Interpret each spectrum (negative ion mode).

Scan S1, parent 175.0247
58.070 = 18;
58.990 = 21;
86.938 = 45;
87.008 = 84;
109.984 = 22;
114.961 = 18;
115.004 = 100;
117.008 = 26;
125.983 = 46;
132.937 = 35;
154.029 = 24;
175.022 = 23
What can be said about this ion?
Ion formula C6H7O6-; adduct and structure open. Retention 1.5 min. Energy setting: 15.

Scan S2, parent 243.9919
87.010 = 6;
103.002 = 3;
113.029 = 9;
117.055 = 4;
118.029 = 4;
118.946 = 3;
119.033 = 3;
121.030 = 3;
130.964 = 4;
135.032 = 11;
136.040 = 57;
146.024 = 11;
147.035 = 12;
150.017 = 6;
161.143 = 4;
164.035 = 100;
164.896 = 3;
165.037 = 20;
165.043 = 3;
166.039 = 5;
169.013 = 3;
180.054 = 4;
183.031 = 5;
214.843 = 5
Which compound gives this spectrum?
Ion formula probably C8H6NO6S-. Estimated probability 0.77. Retention 1.5 min. Energy setting: 15.
Fragment ions: 87.010 C3H3O3-; 136.040 C7H6NO2-; 164.035 C8H6NO3- (loss of SO3)

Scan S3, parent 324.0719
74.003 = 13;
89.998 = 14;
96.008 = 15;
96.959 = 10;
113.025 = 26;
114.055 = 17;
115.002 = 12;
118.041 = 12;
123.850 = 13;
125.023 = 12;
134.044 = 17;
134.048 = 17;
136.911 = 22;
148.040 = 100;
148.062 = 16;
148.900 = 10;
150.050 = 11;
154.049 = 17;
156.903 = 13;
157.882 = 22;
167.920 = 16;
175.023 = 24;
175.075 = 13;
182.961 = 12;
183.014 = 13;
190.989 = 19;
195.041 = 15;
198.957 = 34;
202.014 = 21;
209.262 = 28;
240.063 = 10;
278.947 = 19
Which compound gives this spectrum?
Ion formula probably C14H14NO8-. Retention 1.6 min. Energy setting: 15.

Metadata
Instrument: Waters SYNAPT G2-S
